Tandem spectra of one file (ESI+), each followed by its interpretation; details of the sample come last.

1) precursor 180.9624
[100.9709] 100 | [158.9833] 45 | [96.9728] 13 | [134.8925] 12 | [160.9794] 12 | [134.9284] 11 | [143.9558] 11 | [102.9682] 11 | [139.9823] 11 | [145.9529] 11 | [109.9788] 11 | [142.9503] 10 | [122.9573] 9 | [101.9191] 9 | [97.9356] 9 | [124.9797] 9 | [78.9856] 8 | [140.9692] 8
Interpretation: Likely inorganic or metal-containing ion. Confidence 0.80. RT = 17 s

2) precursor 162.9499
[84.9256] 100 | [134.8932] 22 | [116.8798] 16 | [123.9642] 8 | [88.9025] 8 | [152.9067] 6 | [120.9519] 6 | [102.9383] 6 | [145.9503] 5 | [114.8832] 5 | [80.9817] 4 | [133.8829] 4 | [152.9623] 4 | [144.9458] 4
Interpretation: Likely inorganic or metal-containing ion. Confidence 0.80. RT = 24 s

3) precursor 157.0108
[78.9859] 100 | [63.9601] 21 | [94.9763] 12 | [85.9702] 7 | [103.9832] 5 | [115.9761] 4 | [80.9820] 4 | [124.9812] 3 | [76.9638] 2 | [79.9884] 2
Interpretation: Likely inorganic or metal-containing ion. Confidence 0.80. RT = 32 s

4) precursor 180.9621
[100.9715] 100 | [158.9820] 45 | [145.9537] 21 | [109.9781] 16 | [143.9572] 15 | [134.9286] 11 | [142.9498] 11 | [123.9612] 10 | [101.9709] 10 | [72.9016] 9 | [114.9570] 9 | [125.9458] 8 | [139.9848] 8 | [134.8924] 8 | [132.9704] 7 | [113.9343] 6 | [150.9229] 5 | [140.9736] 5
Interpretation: Likely inorganic or metal-containing ion. Confidence 0.80. RT = 60 s

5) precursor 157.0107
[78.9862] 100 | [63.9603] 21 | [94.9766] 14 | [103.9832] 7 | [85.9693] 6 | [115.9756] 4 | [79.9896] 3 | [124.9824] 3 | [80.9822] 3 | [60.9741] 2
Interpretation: Likely inorganic or metal-containing ion. Confidence 0.80. RT = 69 s

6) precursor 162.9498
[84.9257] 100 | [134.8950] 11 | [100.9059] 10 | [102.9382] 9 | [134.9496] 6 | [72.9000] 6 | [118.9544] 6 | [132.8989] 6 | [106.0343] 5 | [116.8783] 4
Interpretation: Likely inorganic or metal-containing ion. Confidence 0.80. RT = 97 s

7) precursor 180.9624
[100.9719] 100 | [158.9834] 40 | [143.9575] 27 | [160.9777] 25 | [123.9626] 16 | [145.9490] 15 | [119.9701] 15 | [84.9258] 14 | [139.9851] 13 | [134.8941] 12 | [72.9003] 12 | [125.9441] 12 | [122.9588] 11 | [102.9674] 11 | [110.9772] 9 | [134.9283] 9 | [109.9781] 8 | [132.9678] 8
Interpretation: Likely inorganic or metal-containing ion. Confidence 0.80. RT = 97 s

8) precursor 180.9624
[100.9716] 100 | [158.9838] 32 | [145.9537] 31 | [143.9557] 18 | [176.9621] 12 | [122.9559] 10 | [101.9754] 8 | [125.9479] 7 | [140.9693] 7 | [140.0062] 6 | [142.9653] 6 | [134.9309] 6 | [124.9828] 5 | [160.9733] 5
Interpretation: Likely inorganic or metal-containing ion. Confidence 0.80. RT = 167 s

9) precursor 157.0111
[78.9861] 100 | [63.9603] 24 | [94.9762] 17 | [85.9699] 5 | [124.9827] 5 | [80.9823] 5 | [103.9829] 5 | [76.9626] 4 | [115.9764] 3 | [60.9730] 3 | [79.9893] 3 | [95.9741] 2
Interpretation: Likely inorganic or metal-containing ion. Confidence 0.80. RT = 183 s

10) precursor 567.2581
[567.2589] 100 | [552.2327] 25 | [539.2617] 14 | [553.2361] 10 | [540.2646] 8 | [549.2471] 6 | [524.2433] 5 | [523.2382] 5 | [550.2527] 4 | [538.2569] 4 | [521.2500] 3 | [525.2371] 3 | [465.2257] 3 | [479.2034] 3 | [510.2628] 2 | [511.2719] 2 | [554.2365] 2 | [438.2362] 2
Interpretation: Mass differences fit H2O to 549.2471, CO to 539.2617, CH2O2 to 521.2500. Ranked ion formulas (unconfirmed): C27H39N2O11+, score 0.63. The first would be C27H38N2O11 as [M+H]+. Under C27H39N2O11+: assigned ions: 549.2471 C27H37N2O10+, 539.2617 C26H39N2O10+, 525.2371 C26H37O11+, 524.2433 C26H38NO10+, 521.2500 C26H37N2O9+, 479.2034 C23H31N2O9+, 465.2257 C23H33N2O8+. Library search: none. RT = 295 s

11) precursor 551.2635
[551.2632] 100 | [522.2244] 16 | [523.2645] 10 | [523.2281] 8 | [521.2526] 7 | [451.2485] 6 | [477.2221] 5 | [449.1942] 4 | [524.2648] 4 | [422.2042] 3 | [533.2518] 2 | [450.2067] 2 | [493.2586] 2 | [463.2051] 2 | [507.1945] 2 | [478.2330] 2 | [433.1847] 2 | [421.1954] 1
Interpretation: Mass differences fit H2O to 533.2518, CO to 523.2645, CH2O to 521.2526. Ranked ion formulas (unconfirmed): C30H40NaO8+, score 0.20; C27H39N2O10+, score 0.09. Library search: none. RT = 325 s

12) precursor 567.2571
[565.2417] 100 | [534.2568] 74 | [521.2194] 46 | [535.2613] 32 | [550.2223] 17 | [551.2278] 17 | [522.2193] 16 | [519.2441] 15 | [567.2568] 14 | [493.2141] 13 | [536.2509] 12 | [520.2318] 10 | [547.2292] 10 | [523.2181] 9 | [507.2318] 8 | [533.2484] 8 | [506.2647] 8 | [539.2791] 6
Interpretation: Ranked ion formulas (unconfirmed): C27H39N2O11+, score 0.22. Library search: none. RT = 328 s

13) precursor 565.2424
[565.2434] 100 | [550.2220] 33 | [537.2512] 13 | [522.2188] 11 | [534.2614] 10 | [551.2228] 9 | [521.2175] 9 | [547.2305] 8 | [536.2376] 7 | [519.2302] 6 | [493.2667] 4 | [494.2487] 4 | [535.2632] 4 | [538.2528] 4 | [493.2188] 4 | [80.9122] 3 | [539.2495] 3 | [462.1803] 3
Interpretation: Mass differences fit H2O to 547.2305, CH2O2 to 519.2302. Ranked ion formulas (unconfirmed): C25H42O12P+, score 0.48. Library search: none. RT = 329 s

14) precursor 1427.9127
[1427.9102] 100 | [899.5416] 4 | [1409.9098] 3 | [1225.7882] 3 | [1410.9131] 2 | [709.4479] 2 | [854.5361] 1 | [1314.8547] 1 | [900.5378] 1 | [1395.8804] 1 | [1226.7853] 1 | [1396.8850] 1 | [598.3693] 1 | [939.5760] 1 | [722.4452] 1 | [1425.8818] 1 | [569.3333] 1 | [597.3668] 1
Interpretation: Mass differences fit CH4O to 1395.8804. No formula scored well. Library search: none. RT = 352 s

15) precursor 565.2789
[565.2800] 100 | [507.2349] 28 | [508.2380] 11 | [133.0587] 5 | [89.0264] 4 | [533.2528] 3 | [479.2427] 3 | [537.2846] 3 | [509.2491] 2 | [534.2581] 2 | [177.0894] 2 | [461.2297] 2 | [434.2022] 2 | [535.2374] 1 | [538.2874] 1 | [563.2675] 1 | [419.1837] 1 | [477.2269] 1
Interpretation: Mass differences fit CO to 537.2846, CH4O to 533.2528. No formula scored well. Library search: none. RT = 403 s

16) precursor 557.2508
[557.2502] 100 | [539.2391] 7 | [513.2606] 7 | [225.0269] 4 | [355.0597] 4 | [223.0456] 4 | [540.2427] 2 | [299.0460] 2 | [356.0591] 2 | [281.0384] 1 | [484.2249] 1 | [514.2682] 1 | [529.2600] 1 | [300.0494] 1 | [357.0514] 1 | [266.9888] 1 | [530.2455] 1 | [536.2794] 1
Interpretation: Mass differences fit H2O to 539.2391, CO2 to 513.2606. No formula scored well. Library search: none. RT = 431 s

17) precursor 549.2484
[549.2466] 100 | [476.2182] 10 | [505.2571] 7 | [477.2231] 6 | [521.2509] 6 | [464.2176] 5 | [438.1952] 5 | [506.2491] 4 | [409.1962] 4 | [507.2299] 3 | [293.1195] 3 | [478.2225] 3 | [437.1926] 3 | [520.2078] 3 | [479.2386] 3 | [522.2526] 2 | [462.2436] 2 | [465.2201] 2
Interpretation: Mass differences fit CO to 521.2509, CO2 to 505.2571. No formula scored well. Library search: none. RT = 456 s

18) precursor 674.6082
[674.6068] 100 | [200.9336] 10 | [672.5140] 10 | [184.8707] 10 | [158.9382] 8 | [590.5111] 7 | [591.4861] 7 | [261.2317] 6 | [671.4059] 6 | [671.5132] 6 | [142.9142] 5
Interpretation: Composition C41H81NNaO4+; not identified further. This ion alone may not settle the call. RT = 463 s

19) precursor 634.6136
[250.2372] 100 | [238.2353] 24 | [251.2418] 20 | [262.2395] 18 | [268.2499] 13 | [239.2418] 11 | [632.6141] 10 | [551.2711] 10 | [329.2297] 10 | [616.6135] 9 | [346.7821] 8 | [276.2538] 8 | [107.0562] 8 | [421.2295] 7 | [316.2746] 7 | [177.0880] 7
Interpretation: Ion formula probably C41H80NO3+. This ion alone may not settle the call. RT = 467 s

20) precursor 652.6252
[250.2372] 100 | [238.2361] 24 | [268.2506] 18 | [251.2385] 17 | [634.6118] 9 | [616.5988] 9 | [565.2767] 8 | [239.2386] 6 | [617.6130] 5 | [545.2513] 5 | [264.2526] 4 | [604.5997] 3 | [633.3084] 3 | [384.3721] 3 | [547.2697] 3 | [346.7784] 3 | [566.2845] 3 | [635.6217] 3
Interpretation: Composition C41H82NO4+; not identified further. Much of the strong signal is not assigned to this ion. RT = 476 s

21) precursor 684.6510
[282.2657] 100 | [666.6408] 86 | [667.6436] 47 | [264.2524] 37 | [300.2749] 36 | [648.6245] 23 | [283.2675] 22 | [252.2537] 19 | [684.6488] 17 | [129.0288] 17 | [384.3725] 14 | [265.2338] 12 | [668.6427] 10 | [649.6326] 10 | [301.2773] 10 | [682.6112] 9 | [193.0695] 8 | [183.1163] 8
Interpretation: Ion formula probably C42H86NO5+. Much of the strong signal is not assigned to this ion. RT = 504 s

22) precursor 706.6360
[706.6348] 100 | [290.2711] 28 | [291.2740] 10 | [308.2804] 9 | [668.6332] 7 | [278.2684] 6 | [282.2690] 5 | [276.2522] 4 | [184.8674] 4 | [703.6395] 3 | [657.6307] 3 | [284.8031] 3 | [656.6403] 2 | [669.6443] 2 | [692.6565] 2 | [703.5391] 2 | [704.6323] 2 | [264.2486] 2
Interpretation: Probably Cer 42:0;O4, C42H85NO5, as [M+Na]+. This ion alone may not settle the call. Confidence 0.73. RT = 516 s.
Fragment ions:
276.2522 C15H34NO3+
290.2711 C16H36NO3+
669.6443 C42H85O5+ (NNa lost)
706.6348 precursor

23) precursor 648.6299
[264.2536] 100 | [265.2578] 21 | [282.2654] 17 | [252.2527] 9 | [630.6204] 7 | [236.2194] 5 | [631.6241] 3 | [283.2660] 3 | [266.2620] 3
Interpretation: Ion formula probably C42H82NO3+. Much of the strong signal is not assigned to this ion. RT = 535 s

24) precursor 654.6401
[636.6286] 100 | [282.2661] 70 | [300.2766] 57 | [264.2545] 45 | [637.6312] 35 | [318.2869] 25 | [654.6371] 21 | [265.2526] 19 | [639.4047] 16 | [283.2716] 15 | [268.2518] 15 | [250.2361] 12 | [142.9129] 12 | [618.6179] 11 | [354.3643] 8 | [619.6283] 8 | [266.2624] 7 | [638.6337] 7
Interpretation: Probably Cer 41:0;O3, C41H83NO4, as [M+H]+. Much of the strong signal is not assigned to this ion. RT = 537 s

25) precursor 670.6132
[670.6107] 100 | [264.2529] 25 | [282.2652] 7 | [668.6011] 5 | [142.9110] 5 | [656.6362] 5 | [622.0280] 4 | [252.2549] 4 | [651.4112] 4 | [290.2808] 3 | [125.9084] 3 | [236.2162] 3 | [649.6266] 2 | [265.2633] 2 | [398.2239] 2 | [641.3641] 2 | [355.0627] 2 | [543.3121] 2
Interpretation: Ion formula probably C42H81NNaO3+. This ion alone may not settle the call. RT = 543 s

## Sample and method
Sample origin: Cyanobacteria
Acquired on: maXis
Study design: Cyanobacteria crude extracts and solid-phase extraction (SPE) fractions were analysed by LC-MS/MS for molecular networking. The runs include extracts, fractions, pooled QC and methanol blanks, with no designed comparison between conditions.
Run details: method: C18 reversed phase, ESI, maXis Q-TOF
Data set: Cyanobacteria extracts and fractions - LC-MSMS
